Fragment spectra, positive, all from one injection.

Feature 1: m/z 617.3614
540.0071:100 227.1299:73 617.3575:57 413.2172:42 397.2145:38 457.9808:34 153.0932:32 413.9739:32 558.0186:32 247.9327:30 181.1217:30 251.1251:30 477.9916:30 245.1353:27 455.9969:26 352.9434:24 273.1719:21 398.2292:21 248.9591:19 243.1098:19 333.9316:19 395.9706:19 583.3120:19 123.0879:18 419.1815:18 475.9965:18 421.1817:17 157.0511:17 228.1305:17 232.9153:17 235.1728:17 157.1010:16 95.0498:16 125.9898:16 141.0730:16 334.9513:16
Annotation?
Low-mass fragments fit 157.1010 C12H13+, 95.0498 C6H7O+. No formula scored well. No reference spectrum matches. Eluted at 5.1 min.

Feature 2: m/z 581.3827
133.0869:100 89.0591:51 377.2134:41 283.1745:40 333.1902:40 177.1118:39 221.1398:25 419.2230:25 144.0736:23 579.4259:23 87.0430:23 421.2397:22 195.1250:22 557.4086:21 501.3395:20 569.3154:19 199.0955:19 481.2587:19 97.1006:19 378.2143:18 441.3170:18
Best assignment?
Low-mass fragments fit 133.0869 C6H13O3+, 97.1006 C7H13+, 89.0591 C4H9O2+. Possible markers: 133.0869 (polyethylene glycol unit), 89.0591 (polyethylene glycol unit). No formula scored well. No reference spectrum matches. Eluted at 7.9 min.

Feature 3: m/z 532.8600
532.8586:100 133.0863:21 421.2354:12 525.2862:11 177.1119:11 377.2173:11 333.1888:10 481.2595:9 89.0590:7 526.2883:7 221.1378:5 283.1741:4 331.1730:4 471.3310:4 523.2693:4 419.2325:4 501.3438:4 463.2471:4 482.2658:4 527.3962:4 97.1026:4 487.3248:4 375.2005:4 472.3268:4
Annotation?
Low-mass fragments fit 133.0863 C6H13O3+, 89.0590 C4H9O2+. Possible markers: 133.0863 (polyethylene glycol unit), 89.0590 (polyethylene glycol unit). No formula scored well. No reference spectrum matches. Eluted at 8.2 min.

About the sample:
Organism: Homo sapiens
Acquired on: maXis
Preparation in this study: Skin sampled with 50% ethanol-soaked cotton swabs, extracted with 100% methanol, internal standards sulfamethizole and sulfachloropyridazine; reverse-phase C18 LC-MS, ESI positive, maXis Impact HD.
Extract: methanol 100%
Treatment: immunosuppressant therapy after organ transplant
Time: lab visit
Clinical group: transplant recipients, chronic illness
Side: Right
Material: face skin swab
Method: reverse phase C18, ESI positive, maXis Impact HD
Title: ImmunosuppressantStudy Skin mzXML PUBLIC
